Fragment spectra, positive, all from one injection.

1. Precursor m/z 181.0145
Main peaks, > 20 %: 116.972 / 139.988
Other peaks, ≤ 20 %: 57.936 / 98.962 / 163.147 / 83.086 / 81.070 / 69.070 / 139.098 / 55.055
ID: Reads as inorganic or metal-containing ion. (p = 0.80). tR 550 s.

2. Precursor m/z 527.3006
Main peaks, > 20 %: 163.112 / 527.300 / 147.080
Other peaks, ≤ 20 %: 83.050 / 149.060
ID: Tentative formulas, best first: C31H43O7+ 0.82. Under C31H43O7+: fragments: 163.112 C11H15O+, 149.060 C9H9O2+, 147.080 C10H11O+, 83.050 C5H7O+. tR 569 s.

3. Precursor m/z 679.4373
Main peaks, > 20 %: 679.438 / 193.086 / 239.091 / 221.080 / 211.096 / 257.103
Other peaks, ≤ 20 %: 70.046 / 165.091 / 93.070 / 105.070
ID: Small ions: 105.070 C8H9+, 93.070 C7H9+. Tentative formulas, best first: C36H64NaO10+ 0.11. tR 567 s.

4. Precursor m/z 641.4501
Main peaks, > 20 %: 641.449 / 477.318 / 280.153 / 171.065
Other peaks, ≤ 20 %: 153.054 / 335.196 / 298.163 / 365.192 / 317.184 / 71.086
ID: Small ions: 71.086 C5H11+. tR 547 s.

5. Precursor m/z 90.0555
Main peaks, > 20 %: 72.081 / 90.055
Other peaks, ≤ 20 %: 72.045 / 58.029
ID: Composition C3H8NO2+; not identified further. tR 561 s.

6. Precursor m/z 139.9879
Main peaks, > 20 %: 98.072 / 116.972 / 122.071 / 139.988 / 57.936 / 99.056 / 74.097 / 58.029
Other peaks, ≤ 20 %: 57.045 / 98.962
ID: Unassigned. tR 547 s.

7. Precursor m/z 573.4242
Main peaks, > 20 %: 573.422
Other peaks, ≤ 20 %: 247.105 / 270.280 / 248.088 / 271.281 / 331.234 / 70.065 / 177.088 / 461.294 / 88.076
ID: Best ion formula, uncertain: C32H58N2NaO5+. Another ion of the same compound would help confirm this. (p = 0.70). tR 555 s.
Assigned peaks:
  70.065 C4H8N+
  88.076 C4H10NO+
  177.088 C6H13N2O4+
  247.105 C11H16N2NaO3+
  270.280 C17H36NO+
  573.422 precursor

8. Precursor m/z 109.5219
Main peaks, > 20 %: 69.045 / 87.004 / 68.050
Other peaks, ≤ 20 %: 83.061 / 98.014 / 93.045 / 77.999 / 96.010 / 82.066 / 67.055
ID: Unknown. tR 557 s.

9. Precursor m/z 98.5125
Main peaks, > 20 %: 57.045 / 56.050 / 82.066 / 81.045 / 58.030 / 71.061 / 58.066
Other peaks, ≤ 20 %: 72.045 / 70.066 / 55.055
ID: Not annotated. tR 555 s.

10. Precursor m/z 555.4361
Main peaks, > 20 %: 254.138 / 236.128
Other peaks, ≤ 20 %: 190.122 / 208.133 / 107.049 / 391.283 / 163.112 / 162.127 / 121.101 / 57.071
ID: Best ion formula, uncertain: C31H59N2O6+. (p = 0.57). tR 546 s.
Assigned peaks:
  57.071 C4H9+
  107.049 C7H7O+
  121.101 C9H13+
  162.127 C11H16N+
  163.112 C11H15O+
  190.122 C12H16NO+
  208.133 C12H18NO2+
  236.128 C13H18NO3+
  254.138 C13H20NO4+
  391.283 C19H39N2O6+

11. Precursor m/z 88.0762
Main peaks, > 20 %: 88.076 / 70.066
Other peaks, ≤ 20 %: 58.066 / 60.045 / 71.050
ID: C4H10NO+; most likely C4H9NO as [M+H]+. No structure assigned. (p = 0.80). tR 545 s.
Assigned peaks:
  58.066 C3H8N+ loss of CH2O
  60.045 C2H6NO+ loss of C2H4
  70.066 C4H8N+ loss of H2O
  71.050 C4H7O+ loss of NH3
  88.076 precursor
Possible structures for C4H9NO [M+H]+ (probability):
  2-methylazetidin-2-ol, CC1(O)CCN1, p=6%
  3-aminobut-3-en-2-ol, C=C(N)C(C)O, p=5%
  1-imino-2-methylpropan-2-ol, CC(C)(O)C=N, p=3%
  not listed, p=86%

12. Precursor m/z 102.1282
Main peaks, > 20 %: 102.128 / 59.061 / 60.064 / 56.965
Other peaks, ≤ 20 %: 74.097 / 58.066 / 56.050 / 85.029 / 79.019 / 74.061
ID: Best ion formula, uncertain: C6H16N+. tR 561 s.

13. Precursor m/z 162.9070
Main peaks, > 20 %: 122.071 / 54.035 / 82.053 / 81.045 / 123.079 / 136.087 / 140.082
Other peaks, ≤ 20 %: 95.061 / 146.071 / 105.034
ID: No annotation. tR 567 s.

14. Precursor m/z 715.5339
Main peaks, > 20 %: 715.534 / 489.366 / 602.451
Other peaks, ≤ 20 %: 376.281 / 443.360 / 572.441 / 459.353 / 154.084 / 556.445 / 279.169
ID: Best ion formula, uncertain: C39H72N4NaO6+. (p = 0.69). tR 550 s.
Assigned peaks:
  154.084 C6H13NNaO2+
  279.169 C13H24N2NaO3+
  715.534 precursor

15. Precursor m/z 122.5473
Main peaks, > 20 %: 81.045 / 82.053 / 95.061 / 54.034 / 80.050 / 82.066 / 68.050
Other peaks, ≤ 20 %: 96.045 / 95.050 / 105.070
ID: Unassigned. tR 557 s.

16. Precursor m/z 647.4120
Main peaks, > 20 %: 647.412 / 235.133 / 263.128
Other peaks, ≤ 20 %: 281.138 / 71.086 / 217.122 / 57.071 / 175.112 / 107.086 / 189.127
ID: Best ion formula, uncertain: C35H60NaO9+. A better scan would help confirm this. (p = 0.74). tR 553 s.
Assigned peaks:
  57.071 C4H9+
  71.086 C5H11+
  107.086 C8H11+
  175.112 C12H15O+
  189.127 C13H17O+
  235.133 C14H19O3+
  263.128 C15H19O4+
  647.412 precursor

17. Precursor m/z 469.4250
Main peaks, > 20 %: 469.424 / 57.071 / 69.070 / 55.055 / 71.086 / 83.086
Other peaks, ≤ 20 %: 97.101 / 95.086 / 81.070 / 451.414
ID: Probably MG 26:1, C29H56O4, as [M+H]+. (p = 0.84). tR 549 s.
Assigned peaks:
  55.055 C4H7+
  57.071 C4H9+
  69.070 C5H9+
  71.086 C5H11+
  81.070 C6H9+
  83.086 C6H11+
  95.086 C7H11+
  97.101 C7H13+
  451.414 C29H55O3+ loss of H2O
  469.424 precursor

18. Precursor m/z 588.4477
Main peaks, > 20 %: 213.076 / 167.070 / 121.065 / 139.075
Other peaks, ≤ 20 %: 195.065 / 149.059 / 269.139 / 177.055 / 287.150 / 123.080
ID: C32H62NO8+; most likely C32H58O8 as [M+NH4]+. No structure assigned. Class: Carboxylic acids and derivatives. (p = 0.86). tR 568 s.
Assigned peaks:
  121.065 C8H9O+
  123.080 C8H11O+
  139.075 C8H11O2+
  149.059 C9H9O2+
  167.070 C9H11O3+
  177.055 C10H9O3+
  195.065 C10H11O4+
  213.076 C10H13O5+
  269.139 C14H21O5+
  287.150 C14H23O6+
Possible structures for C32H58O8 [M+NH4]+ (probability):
  tris(2-ethylhexyl) 2-acetyloxypropane-1,2,3-tricarboxylate, CCCCC(CC)COC(=O)CC(CC(=O)OCC(CC)CCCC)(OC(C)=O)C(=O)OCC(CC)CCCC, p=27%
  not listed, p=73%

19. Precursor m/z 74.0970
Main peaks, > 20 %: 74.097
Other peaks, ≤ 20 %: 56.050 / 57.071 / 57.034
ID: Composition C4H12N+; not identified further. tR 553 s.

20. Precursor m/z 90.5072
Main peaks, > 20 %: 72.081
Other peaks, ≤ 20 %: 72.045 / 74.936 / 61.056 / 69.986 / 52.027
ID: No confident match or formula. tR 567 s.

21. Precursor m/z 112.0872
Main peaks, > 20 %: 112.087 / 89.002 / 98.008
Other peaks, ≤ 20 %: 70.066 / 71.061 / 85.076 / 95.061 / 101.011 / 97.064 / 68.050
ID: C5H10N3+; most likely C5H9N3 as [M+H]+. No structure assigned. tR 567 s.

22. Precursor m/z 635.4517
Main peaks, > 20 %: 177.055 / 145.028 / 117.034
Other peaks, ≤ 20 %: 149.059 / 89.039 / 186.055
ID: [M+H]+ of C37H62O8; a weak lead is COc1cc(C=CC(=O)OCCCCCCCCCCCCCCCCCCCCCCCC(=O)OCC(O)CO)ccc1O or something close to it. Class: Cinnamic acids and derivatives. (p = 0.54). tR 557 s.
Assigned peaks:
  89.039 C7H5+
  117.034 C8H5O+
  145.028 C9H5O2+
  149.059 C9H9O2+
  177.055 C10H9O3+
Possible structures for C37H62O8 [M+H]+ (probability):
  COc1cc(C=CC(=O)OCCCCCCCCCCCCCCCCCCCCCCCC(=O)OCC(O)CO)ccc1O, p=54%
  not listed, p=46%

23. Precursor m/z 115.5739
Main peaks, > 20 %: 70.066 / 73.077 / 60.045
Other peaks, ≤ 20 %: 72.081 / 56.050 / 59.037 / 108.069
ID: No annotation. tR 559 s.

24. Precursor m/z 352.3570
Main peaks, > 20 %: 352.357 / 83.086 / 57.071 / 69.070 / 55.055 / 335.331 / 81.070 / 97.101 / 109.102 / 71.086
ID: C23H46NO+; most likely C23H45NO as [M+H]+. No structure assigned. Class: Fatty Acyls. (p = 0.92). tR 567 s.
Assigned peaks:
  55.055 C4H7+
  57.071 C4H9+
  69.070 C5H9+
  71.086 C5H11+
  81.070 C6H9+
  83.086 C6H11+
  97.101 C7H13+
  109.102 C8H13+
  335.331 C23H43O+ loss of NH3
  352.357 precursor

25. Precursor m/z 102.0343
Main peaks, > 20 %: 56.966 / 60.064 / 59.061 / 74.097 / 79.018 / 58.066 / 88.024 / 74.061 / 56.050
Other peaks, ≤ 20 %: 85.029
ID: No annotation. tR 555 s.

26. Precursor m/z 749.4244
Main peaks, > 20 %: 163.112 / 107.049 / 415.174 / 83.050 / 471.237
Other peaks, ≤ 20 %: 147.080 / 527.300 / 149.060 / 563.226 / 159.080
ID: Tentative formulas, best first: C44H61O10+ 0.71; C39H61N2O12+ 0.13. Top candidate: [M+H]+ of C44H60O10. Under C44H61O10+: assigned ions: 563.226 C32H35O9+, 527.300 C31H43O7+, 471.237 C27H35O7+, 415.174 C23H27O7+, 163.112 C11H15O+, 159.080 C11H11O+, 149.060 C9H9O2+, 147.080 C10H11O+, 107.049 C7H7O+, 83.050 C5H7O+. tR 569 s.

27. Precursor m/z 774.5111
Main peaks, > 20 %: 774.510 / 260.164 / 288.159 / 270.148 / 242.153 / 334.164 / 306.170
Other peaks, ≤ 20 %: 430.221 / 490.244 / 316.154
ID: Not annotated. tR 569 s.

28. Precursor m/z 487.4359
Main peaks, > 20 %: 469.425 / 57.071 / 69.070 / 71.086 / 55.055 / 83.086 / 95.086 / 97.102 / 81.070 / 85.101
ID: A weak lead: MG 26:0;O, C29H58O5, [M+H]+. (p = 0.52). tR 545 s.
Assigned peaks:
  55.055 C4H7+
  57.071 C4H9+
  69.070 C5H9+
  71.086 C5H11+
  81.070 C6H9+
  83.086 C6H11+
  85.101 C6H13+
  95.086 C7H11+
  97.102 C7H13+
  469.425 C29H57O4+ loss of H2O

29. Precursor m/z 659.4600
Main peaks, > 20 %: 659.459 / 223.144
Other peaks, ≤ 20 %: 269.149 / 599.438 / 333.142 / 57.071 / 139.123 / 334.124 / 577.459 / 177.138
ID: Best ion formula, uncertain: C36H64N2NaO7+. (p = 0.59). tR 548 s.
Assigned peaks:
  57.071 C4H9+
  139.123 C8H15N2+
  223.144 C12H19N2O2+
  333.142 C15H22N2NaO5+
  599.438 C34H60N2NaO5+ loss of C2H4O2
  659.459 precursor

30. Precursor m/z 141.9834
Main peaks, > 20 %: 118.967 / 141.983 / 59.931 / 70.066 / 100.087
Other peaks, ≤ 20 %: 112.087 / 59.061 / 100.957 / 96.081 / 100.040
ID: No annotation. tR 562 s.

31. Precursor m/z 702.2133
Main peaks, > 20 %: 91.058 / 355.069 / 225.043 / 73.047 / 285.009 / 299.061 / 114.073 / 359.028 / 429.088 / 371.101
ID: Reads as siloxane background ion. (p = 0.95). tR 564 s.

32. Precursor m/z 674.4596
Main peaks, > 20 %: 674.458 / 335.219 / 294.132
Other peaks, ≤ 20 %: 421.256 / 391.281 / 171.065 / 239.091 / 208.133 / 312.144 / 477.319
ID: Tentative formulas, best first: C37H65NNaO8+ 0.17. tR 568 s.

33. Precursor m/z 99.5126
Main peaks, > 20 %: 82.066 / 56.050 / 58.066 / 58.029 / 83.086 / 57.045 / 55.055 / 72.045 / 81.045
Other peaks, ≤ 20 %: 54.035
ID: Not annotated. tR 558 s.

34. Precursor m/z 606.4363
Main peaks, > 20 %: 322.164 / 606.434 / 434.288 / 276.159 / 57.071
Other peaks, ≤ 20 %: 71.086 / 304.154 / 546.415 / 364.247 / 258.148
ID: Precursor loses C2H4O2 to 546.415. Small ions: 71.086 C5H11+, 57.071 C4H9+. tR 564 s.

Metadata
Mass spectrometer: Q Exactive Plus
Sample metadata: state: NC; extract: methanol/dichloromethane/ethyl acetate/acetonitrile 1:1:1:1; setting: city: Rural Hall; material: backyard soil; method: C18 reverse phase, positive mode, Q Exactive Plus
Data set: Universtiy of Oklahoma USA soils 2019
Repository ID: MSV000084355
